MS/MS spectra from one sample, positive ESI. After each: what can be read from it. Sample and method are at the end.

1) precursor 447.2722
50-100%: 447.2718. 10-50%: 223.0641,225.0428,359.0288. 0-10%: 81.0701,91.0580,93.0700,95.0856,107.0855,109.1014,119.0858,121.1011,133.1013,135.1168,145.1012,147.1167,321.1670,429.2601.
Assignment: Reads as siloxane background ion. Estimated probability 0.95. tR 10.3 min.

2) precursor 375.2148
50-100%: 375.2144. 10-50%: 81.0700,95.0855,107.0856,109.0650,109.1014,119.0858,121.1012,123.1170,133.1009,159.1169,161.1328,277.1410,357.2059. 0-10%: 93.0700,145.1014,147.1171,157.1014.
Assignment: Small ions: 161.1328 C12H17+, 123.1170 C9H15+, 119.0858 C9H11+, 109.1014 C8H13+, 109.0650 C7H9O+, 107.0856 C8H11+, 95.0855 C7H11+, 81.0700 C6H9+. Tentative formulas, best first: C20H32NaO5+ (95% of fragment height). tR 10.3 min.

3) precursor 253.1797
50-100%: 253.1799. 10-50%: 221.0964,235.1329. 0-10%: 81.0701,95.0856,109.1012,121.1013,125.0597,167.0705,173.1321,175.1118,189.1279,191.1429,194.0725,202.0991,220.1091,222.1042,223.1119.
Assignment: Fragment formulas: 191.1429 C13H19O+, 189.1279 C13H17O+, 167.0705 C9H11O3+, 109.1012 C8H13+, 95.0856 C7H11+, 81.0701 C6H9+. Tentative composition C15H25O3+. tR 10.3 min.

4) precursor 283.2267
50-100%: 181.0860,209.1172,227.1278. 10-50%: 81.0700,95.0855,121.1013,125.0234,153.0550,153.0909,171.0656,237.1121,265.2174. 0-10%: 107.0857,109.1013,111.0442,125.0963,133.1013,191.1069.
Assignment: Losses from the precursor: H2O to 265.2174. Assigned ions: 153.0909 C9H13O2+, 95.0855 C7H11+. Tentative composition C17H31O3+. Much of the strong signal is not assigned to this ion. tR 10.4 min.

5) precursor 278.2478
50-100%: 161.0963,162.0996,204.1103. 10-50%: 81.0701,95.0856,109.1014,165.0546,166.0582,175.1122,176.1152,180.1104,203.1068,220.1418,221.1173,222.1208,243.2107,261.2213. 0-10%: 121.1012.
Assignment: Losses from the precursor: NH3 to 261.2213, H2O + NH3 to 243.2107. Fragment formulas: 261.2213 C18H29O+, 95.0856 C7H11+, 81.0701 C6H9+. Tentative composition C18H32NO+. Much of the strong signal is not assigned to this ion. tR 10.4 min.

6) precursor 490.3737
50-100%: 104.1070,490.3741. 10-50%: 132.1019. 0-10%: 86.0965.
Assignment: Fragment formulas: 132.1019 C6H14NO2+, 104.1070 C5H14NO+, 86.0965 C5H12N+. [M+H]+ of C26H51NO7; probably LDGCC 16:0, CCCCCCCCCCCCCCCC(=O)OCC(O)COC(OCC[N+](C)(C)C)C(=O)[O-] or a near isomer. Estimated probability 0.84. tR 10.4 min.
Structure candidates for C26H51NO7 [M+H]+, most likely first: LDGCC 16:0, CCCCCCCCCCCCCCCC(=O)OCC(O)COC(OCC[N+](C)(C)C)C(=O)[O-], p=0.84 | not listed, p=0.16

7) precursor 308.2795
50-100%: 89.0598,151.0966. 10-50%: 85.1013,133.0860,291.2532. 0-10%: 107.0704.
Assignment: Losses from the precursor: NH3 to 291.2532. Assigned ions: 291.2532 C16H35O4+, 151.0966 C6H15O4+, 107.0704 C4H11O3+, 85.1013 C6H13+. Tentatively 2-[2-(2-decoxyethoxy)ethoxy]ethanol, CCCCCCCCCCOCCOCCOCCO or a related isomer (C16H34O4, [M+NH4]+). Estimated probability 0.56. tR 10.4 min.
Structure candidates for C16H34O4 [M+NH4]+, most likely first: 2-[2-(2-decoxyethoxy)ethoxy]ethanol, CCCCCCCCCCOCCOCCOCCO, p=0.56 | 2-[2-[2-(8-methylnonoxy)ethoxy]ethoxy]ethanol, CC(C)CCCCCCCOCCOCCOCCO, p=0.11 | not listed, p=0.33

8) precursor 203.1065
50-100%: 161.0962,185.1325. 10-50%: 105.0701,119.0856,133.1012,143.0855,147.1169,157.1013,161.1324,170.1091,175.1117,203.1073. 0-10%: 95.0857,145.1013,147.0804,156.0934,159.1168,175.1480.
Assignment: Losses from the precursor: CO to 175.1117, C2H2O to 161.0962, CH2O2 to 157.1013, C2H4O2 to 143.0855. Main product ions: 175.1117 C12H15O+, 161.0962 C11H13O+, 157.1013 C12H13+, 119.0856 C9H11+. The ion is C13H15O2+. Estimated probability 1.00. tR 10.4 min.

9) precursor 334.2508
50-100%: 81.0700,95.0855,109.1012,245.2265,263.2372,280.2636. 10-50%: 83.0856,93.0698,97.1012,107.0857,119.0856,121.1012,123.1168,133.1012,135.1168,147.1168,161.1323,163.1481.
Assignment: Small ions: 161.1323 C12H17+, 147.1168 C11H15+, 123.1168 C9H15+, 109.1012 C8H13+, 97.1012 C7H13+, 95.0855 C7H11+, 83.0856 C6H11+, 81.0700 C6H9+. Tentative formulas, best first: C17H37NO3P+ (93% of fragment height). tR 10.4 min.

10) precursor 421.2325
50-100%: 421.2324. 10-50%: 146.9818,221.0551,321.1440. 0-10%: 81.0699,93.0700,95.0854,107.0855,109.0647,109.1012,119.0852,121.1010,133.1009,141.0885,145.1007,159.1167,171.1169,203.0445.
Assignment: Likely formula C18H39O7P ([M+Na]+, ion C18H39NaO7P+). Estimated probability 0.76. tR 10.5 min.
Structure candidates for C18H39O7P [M+Na]+, most likely first: Tri(butoxyethyl)phosphate, CCCCOCCOP(=O)(OCCOCCCC)OCCOCCCC, p=0.12 | tris[2-(2-methylpropoxy)ethyl] phosphate, CC(C)COCCOP(=O)(OCCOCC(C)C)OCCOCC(C)C, p=0.03 | not listed, p=0.85

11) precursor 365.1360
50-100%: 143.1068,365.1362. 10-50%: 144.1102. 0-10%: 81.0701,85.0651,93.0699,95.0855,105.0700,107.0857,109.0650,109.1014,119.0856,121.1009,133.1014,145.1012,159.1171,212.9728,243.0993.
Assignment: Peaks explained: 243.0993 C13H16NaO3+, 143.1068 C8H15O2+, 107.0857 C8H11+, 95.0855 C7H11+, 85.0651 C5H9O+, 81.0701 C6H9+. Likely formula C20H22O5 ([M+Na]+, ion C20H22NaO5+). Estimated probability 0.90. tR 10.5 min.

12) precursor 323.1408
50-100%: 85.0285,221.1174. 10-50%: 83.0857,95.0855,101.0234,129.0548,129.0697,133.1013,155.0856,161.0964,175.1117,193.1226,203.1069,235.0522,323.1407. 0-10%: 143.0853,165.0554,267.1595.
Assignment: Small ions: 155.0856 C12H11+, 143.0853 C11H11+, 129.0697 C10H9+, 129.0548 C6H9O3+, 101.0234 C4H5O3+, 95.0855 C7H11+, 85.0285 C4H5O2+, 83.0857 C6H11+. Tentative formulas, best first: C17H24O4P+ (97% of fragment height). tR 10.5 min.

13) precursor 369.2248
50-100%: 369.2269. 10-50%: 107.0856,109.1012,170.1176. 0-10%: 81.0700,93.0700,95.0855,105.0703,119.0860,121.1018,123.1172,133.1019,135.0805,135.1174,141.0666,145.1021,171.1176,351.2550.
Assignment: Likely formula C18H34O6 ([M+Na]+, ion C18H34NaO6+). This ion alone may not settle the call. Estimated probability 0.76. tR 10.5 min.

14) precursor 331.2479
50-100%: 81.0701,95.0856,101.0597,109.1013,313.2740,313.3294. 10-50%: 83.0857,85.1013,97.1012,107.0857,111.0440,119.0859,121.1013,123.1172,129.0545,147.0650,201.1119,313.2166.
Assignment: Fragments: 129.0545 C6H9O3+, 111.0440 C6H7O2+, 109.1013 C8H13+, 101.0597 C5H9O2+, 95.0856 C7H11+, 81.0701 C6H9+. Tentative composition C18H35O5+. tR 10.5 min.

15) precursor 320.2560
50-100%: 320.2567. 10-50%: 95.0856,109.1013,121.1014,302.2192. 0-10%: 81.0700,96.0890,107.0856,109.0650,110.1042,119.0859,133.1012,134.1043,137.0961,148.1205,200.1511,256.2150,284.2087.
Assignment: The ion is C18H35NNaO2+. This ion alone may not settle the call. tR 10.5 min.

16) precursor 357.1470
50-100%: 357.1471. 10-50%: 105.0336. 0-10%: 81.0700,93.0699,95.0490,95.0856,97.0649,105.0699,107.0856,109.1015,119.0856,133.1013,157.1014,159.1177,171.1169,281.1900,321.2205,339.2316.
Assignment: Small ions: 157.1014 C12H13+, 119.0856 C9H11+, 109.1015 C8H13+, 107.0856 C8H11+, 105.0699 C8H9+, 95.0856 C7H11+, 95.0490 C6H7O+, 81.0700 C6H9+. tR 10.5 min.

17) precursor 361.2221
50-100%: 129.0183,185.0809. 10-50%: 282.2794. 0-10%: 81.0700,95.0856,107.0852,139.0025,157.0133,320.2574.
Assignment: Fragments: 185.0809 C9H13O4+, 157.0133 C6H5O5+, 129.0183 C5H5O4+. [M+H]+ of C18H32O7; probably Tributyl citrate, CCCCOC(=O)CC(O)(CC(=O)OCCCC)C(=O)OCCCC or a near isomer. Estimated probability 0.77. tR 10.6 min.

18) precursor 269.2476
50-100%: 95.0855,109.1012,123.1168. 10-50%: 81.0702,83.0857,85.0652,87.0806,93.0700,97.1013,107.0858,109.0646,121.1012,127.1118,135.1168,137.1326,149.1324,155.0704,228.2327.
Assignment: Fragments: 123.1168 C9H15+, 109.1012 C8H13+, 95.0855 C7H11+. Likely formula C17H32O2 ([M+H]+, ion C17H33O2+). Estimated probability 0.83. tR 10.6 min.

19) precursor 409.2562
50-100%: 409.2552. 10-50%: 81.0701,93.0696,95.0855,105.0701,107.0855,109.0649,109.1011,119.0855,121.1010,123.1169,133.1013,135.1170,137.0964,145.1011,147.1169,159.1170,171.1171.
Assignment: Tentative composition C21H38NaO6+. This ion alone may not settle the call. Estimated probability 0.88. tR 10.6 min.

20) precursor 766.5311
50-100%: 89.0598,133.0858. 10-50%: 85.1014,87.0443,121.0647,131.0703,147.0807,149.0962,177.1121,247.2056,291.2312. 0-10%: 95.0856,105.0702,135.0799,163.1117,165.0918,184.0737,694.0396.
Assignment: Main product ions: 291.2312 C19H31O2+, 89.0598 C4H9O2+. Tentatively CCCCCCCCCc1ccc(OCCOCCOCCOCCOCCOCCOCCOCCOCCOCCOCCOCCO)cc1 or a related isomer (C39H72O13, [M+NH4]+). Estimated probability 0.52. tR 10.6 min.
Structure candidates for C39H72O13 [M+NH4]+, most likely first: CCCCCCCCCc1ccc(OCCOCCOCCOCCOCCOCCOCCOCCOCCOCCOCCOCCO)cc1, p=0.33 | CCCCCCC(C)(C)c1ccc(OCCOCCOCCOCCOCCOCCOCCOCCOCCOCCOCCOCCO)cc1, p=0.04 | not listed, p=0.63

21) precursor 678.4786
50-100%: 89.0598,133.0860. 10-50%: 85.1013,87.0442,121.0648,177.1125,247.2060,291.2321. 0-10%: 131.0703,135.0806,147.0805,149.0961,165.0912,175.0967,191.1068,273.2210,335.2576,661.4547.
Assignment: Peaks explained: 291.2321 C19H31O2+, 247.2060 C17H27O+, 89.0598 C4H9O2+. Tentatively CCCCCCCCCc1ccc(OCCOCCOCCOCCOCCOCCOCCOCCOCCOCCO)cc1 or a related isomer (C35H64O11, [M+NH4]+). Likely class: Phenol ethers. Estimated probability 0.52. tR 10.7 min.
Structure candidates for C35H64O11 [M+NH4]+, most likely first: CCCCCCCCCc1ccc(OCCOCCOCCOCCOCCOCCOCCOCCOCCOCCO)cc1, p=0.18 | CCCCCCC(C)(C)c1ccc(OCCOCCOCCOCCOCCOCCOCCOCCOCCOCCO)cc1, p=0.14 | CC(C)CC(C)CC(C)c1ccc(OCCOCCOCCOCCOCCOCCOCCOCCOCCOCCO)cc1, p=0.06 | not listed, p=0.62

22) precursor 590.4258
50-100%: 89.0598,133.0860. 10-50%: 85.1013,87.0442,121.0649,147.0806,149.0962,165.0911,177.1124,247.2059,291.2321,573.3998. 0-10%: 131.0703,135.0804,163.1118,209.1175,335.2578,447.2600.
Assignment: Losses from the precursor: NH3 to 573.3998. Fragment formulas: 291.2321 C19H31O2+, 247.2059 C17H27O+, 121.0649 C8H9O+. Tentatively CCCCCCCCCc1ccc(OCCOCCOCCOCCOCCOCCOCCOCCO)cc1 or a related isomer (C31H56O9, [M+NH4]+). Likely class: Phenol ethers. Estimated probability 0.52. tR 10.7 min.
Structure candidates for C31H56O9 [M+NH4]+, most likely first: CCCCCCCCCc1ccc(OCCOCCOCCOCCOCCOCCOCCOCCO)cc1, p=0.30 | CCCCCCC(C)(C)c1ccc(OCCOCCOCCOCCOCCOCCOCCOCCO)cc1, p=0.20 | not listed, p=0.50

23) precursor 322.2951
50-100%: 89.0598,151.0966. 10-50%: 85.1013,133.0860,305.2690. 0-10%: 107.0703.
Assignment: Losses from the precursor: NH3 to 305.2690. Peaks explained: 305.2690 C17H37O4+, 151.0966 C6H15O4+, 107.0703 C4H11O3+, 85.1013 C6H13+. Tentatively 2-[2-(2-undecoxyethoxy)ethoxy]ethanol, CCCCCCCCCCCOCCOCCOCCO or a related isomer (C17H36O4, [M+NH4]+). Likely class: Organooxygen compounds. Estimated probability 0.69. tR 10.7 min.
Structure candidates for C17H36O4 [M+NH4]+, most likely first: 2-[2-(2-undecoxyethoxy)ethoxy]ethanol, CCCCCCCCCCCOCCOCCOCCO, p=0.69 | 2-[2-[2-(9-methyldecoxy)ethoxy]ethoxy]ethanol, CC(C)CCCCCCCCOCCOCCOCCO, p=0.07 | not listed, p=0.24

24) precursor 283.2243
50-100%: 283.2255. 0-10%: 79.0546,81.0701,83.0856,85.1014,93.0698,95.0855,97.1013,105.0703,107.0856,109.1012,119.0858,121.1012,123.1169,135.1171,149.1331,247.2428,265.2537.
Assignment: Likely formula C15H32O3 ([M+Na]+, ion C15H32NaO3+). This ion alone may not settle the call. Estimated probability 0.90. tR 10.7 min.

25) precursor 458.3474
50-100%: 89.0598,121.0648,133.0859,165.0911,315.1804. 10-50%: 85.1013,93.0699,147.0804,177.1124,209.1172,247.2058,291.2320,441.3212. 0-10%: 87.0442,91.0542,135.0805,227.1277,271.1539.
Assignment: Losses from the precursor: NH3 to 441.3212. Main product ions: 315.1804 C16H27O6+, 121.0648 C8H9O+. Tentatively CCCCCCCCCc1ccc(OCCOCCOCCOCCOCCO)cc1 or a related isomer (C25H44O6, [M+NH4]+). Likely class: Benzene and substituted derivatives. Estimated probability 0.51. tR 10.7 min.
Structure candidates for C25H44O6 [M+NH4]+, most likely first: CCCCCCC(C)(C)c1ccc(OCCOCCOCCOCCOCCO)cc1, p=0.28 | CCCCCCCCCc1ccc(OCCOCCOCCOCCOCCO)cc1, p=0.14 | not listed, p=0.58

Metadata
Source given for the study: environmental samples
MS platform: Q Exactive
Preparation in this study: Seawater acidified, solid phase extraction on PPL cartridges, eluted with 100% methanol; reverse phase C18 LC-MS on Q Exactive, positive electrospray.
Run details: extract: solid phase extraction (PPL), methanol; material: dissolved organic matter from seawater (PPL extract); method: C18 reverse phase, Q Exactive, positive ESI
Project: Lab ETNP 2017 and 2018
